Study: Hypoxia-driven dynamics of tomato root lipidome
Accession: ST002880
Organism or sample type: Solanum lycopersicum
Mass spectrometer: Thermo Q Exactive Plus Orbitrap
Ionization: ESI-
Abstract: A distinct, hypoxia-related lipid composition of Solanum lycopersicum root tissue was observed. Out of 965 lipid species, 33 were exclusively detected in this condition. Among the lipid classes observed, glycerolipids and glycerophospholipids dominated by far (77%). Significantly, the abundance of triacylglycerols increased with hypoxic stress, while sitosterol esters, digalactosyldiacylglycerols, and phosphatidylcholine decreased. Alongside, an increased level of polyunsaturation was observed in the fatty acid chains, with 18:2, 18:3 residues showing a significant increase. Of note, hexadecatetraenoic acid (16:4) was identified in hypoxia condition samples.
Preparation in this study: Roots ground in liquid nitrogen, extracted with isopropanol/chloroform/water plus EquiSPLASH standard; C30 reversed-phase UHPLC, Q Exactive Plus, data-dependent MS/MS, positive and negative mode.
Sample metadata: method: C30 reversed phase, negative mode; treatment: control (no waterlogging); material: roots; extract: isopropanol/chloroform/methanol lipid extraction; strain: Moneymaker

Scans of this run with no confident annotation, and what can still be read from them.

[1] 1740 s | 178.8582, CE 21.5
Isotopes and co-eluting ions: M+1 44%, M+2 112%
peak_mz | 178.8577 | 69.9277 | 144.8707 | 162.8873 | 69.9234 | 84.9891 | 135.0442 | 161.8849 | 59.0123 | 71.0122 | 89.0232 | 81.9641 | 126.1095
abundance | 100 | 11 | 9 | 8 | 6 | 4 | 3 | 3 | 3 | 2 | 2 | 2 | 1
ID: Reads as inorganic or metal-containing ion. This scan alone may not settle the call.

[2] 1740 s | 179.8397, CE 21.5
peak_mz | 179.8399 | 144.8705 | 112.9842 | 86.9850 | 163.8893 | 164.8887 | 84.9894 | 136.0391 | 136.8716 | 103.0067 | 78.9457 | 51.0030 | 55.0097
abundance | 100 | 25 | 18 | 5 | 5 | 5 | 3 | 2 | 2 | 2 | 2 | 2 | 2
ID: Reads as inorganic or metal-containing ion. The spectrum may be mixed.

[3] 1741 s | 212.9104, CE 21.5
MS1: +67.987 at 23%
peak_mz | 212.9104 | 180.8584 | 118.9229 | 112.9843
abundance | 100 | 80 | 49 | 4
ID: Reads as inorganic or metal-containing ion.

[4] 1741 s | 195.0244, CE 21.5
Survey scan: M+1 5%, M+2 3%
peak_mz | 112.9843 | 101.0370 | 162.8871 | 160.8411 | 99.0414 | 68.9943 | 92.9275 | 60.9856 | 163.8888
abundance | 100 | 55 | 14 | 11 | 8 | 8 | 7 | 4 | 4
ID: Reads as inorganic or metal-containing ion.

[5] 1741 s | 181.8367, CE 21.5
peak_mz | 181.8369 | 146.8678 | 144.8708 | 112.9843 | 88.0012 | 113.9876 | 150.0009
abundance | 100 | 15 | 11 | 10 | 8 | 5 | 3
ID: Reads as inorganic or metal-containing ion.

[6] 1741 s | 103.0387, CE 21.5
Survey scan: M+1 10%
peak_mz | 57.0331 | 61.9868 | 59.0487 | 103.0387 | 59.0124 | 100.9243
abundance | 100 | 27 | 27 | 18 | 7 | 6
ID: Precursor loses CO2 to 59.0487, CH2O2 to 57.0331. No confident formula. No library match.

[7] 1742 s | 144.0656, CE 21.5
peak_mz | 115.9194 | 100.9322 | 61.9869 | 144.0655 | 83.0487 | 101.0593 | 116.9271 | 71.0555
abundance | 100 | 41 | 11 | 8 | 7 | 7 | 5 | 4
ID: Reads as inorganic or metal-containing ion. The spectrum may be mixed.

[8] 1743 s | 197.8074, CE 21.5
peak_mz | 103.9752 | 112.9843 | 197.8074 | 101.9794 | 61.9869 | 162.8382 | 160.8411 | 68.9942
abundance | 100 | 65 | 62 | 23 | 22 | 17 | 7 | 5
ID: Reads as inorganic or metal-containing ion. The spectrum may be mixed.
